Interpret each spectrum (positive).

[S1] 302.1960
add_peak(302.1949, 100) C15H28NO5+ precursor | add_peak(266.1740, 28) C15H24NO3+ (2 H2O lost) | add_peak(249.7960, 7) | add_peak(216.2551, 6) | add_peak(184.1329, 8) C10H18NO2+ | add_peak(169.1017, 7) C13H13+ | add_peak(140.0706, 31) C7H10NO2+ | add_peak(112.0759, 37) C6H10NO+ | add_peak(101.0599, 7) C5H9O2+ | add_peak(84.0807, 7) C5H10N+ | add_peak(75.9542, 5) | add_peak(70.0656, 11) C4H8N+ | add_peak(51.0280, 5)
Assignment: Tentative composition C15H28NO5+. (p = 0.72). Retention 2.6 min.

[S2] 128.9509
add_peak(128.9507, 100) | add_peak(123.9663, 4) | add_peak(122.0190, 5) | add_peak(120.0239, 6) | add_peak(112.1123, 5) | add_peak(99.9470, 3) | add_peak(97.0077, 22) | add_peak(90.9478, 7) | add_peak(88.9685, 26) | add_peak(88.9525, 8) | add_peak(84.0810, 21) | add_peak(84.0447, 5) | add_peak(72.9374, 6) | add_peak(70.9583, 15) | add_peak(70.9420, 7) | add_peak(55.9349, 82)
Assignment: Likely inorganic or metal-containing ion. (p = 0.80). Retention 2.4 min.

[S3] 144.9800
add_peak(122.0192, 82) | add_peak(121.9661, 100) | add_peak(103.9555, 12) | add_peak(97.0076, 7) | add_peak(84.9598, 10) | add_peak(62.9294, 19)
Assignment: Likely inorganic or metal-containing ion. (p = 0.80). Retention 2.6 min.

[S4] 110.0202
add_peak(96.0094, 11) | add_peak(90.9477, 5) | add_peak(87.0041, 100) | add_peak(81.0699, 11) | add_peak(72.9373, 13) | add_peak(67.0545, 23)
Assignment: Unassigned. Retention 2.4 min.

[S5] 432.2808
add_peak(377.9415, 8) | add_peak(177.1119, 14) C8H17O4+ | add_peak(133.0860, 69) C6H13O3+ | add_peak(129.8313, 6) | add_peak(101.0964, 6) C6H13O+ | add_peak(98.0998, 8) | add_peak(89.0597, 100) C4H9O2+ | add_peak(86.0963, 10) | add_peak(72.0807, 6) | add_peak(70.0654, 7) | add_peak(59.0162, 6)
Assignment: [M+NH4]+ of C18H38O10, probably Nonaethylene glycol, OCCOCCOCCOCCOCCOCCOCCOCCOCCO. Class: Organooxygen compounds. (p = 0.84). Retention 2.6 min.
Ranked candidates for C18H38O10 [M+NH4]+: 0.84 Nonaethylene glycol, OCCOCCOCCOCCOCCOCCOCCOCCOCCO; 0.16 not listed

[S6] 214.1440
add_peak(214.1434, 100) C11H20NO3+ precursor | add_peak(196.1333, 90) C11H18NO2+ (H2O lost) | add_peak(184.8151, 6) | add_peak(176.9387, 14) | add_peak(158.9285, 9) | add_peak(149.9410, 14) | add_peak(141.0001, 7) | add_peak(106.9216, 6) | add_peak(84.9601, 31) | add_peak(82.9036, 5) | add_peak(70.0657, 8) C4H8N+
Assignment: Ion formula C11H20NO3+; adduct and structure open. A better scan would help confirm this. (p = 0.97). Retention 2.6 min.

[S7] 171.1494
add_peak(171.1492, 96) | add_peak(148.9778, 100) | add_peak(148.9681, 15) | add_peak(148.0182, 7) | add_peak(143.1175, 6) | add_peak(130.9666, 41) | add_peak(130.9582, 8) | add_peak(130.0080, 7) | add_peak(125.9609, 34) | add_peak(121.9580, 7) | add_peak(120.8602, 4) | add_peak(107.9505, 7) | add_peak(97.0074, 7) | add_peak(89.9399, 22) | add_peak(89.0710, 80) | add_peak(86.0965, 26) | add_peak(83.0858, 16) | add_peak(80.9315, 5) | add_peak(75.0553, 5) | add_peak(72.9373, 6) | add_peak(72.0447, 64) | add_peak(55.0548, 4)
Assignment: Tentative composition C9H19N2O+. Retention 2.7 min.

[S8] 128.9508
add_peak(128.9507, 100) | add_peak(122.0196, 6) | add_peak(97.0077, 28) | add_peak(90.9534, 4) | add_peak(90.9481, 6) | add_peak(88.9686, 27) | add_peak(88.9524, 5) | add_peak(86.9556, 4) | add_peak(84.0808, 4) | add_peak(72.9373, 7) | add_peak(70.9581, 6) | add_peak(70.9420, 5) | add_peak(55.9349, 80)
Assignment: Likely inorganic or metal-containing ion. (p = 0.80). Retention 2.7 min.

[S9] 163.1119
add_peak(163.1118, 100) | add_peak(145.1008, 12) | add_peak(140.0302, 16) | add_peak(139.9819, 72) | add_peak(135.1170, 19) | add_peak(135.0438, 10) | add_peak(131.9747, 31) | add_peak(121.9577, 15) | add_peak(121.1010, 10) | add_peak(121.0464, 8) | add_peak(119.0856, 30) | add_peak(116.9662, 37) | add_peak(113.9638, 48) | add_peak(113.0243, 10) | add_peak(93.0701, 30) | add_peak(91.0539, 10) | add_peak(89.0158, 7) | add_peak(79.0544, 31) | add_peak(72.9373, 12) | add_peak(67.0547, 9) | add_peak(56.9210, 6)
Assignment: Tentative composition C11H15O+. Retention 2.7 min.

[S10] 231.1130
add_peak(231.1130, 99) C13H15N2O2+ precursor | add_peak(214.0861, 100) C13H12NO2+ (NH3 lost) | add_peak(192.9102, 20) | add_peak(164.9645, 5) | add_peak(158.9690, 6) | add_peak(99.0401, 5) | add_peak(84.9596, 8) | add_peak(70.0655, 6) C4H8N+
Assignment: Ion formula C13H15N2O2+; adduct and structure open. A better scan would help confirm this. (p = 0.90). Retention 2.1 min.

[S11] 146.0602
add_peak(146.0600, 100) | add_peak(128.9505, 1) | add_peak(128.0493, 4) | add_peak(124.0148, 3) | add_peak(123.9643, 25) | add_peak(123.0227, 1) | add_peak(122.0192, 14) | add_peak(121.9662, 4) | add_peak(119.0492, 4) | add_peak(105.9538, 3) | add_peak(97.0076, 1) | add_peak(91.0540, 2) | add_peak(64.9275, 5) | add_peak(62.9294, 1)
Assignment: Ion formula C9H8NO+; adduct and structure open. Retention 2.6 min.

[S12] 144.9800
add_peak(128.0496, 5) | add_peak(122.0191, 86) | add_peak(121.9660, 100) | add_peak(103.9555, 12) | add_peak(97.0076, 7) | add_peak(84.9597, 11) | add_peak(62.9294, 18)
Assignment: Likely inorganic or metal-containing ion. (p = 0.80). Retention 2.3 min.

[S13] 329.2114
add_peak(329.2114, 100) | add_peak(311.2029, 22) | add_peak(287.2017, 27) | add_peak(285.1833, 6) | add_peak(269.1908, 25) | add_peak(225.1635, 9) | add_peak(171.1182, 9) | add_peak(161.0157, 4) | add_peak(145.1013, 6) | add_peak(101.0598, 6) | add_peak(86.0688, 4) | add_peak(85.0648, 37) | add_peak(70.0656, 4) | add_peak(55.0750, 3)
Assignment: Mass differences fit C2H2O to 287.2017, C2H4O2 to 269.1908. Low-mass fragments fit 145.1013 C11H13+, 101.0598 C5H9O2+, 85.0648 C5H9O+, 70.0656 C4H8N+. Retention 2.6 min.

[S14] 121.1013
add_peak(121.1011, 100) C9H13+ precursor | add_peak(116.9662, 9) | add_peak(105.0699, 7) C8H9+ (CH4 lost) | add_peak(103.9555, 10) | add_peak(103.0544, 10) | add_peak(97.0076, 30) | add_peak(93.0699, 87) C7H9+ (C2H4 lost) | add_peak(91.0542, 10) C7H7+ (C2H6 lost) | add_peak(80.9313, 6) | add_peak(79.0544, 67) C6H7+ (C3H6 lost) | add_peak(78.9971, 5) | add_peak(67.0546, 31) C5H7+ (C4H6 lost) | add_peak(62.9295, 52)
Assignment: Ion C9H13+, likely [M+H-H2O]+ of C9H14O; structure open. A better scan would help confirm this. (p = 0.72). Retention 2.7 min.
Ranked candidates for C9H14O [M+H-H2O]+: 0.05 cyclonona-2,6-dien-1-ol, OC1C=CCCC=CCC1; 0.03 nona-3,5,7-trien-2-ol, CC=CC=CC=CC(C)O; 0.92 not listed

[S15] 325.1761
add_peak(325.1754, 100) C16H25N2O5+ precursor | add_peak(308.1679, 1) | add_peak(307.1650, 5) C16H23N2O4+ (H2O lost) | add_peak(226.1263, 1) | add_peak(225.1234, 12) C11H17N2O3+ | add_peak(207.1127, 11) C11H15N2O2+ | add_peak(126.0549, 2) C6H8NO2+ | add_peak(125.0712, 1) C6H9N2O+ | add_peak(101.0594, 4) C5H9O2+ | add_peak(83.0492, 2) C5H7O+ | add_peak(55.0547, 3) C4H7+
Assignment: Tentative composition C16H25N2O5+. A better scan would help confirm this. (p = 0.78). Retention 2.4 min.

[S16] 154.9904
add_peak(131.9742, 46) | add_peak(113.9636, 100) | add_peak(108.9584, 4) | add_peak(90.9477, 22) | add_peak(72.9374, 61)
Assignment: Likely inorganic or metal-containing ion. (p = 0.80). Retention 2.7 min.

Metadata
Sample origin: Rattus norvegicus
MS platform: Q Exactive
Study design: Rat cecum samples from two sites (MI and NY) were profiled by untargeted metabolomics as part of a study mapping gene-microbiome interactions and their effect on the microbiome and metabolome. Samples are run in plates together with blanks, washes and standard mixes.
Extract: 50% MeOH
Setting: site MI
Material: cecum
Method: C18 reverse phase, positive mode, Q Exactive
Title: CMI - SEED - Cecum Metabolomics
Keywords: rat, cecum, SEED, CMI
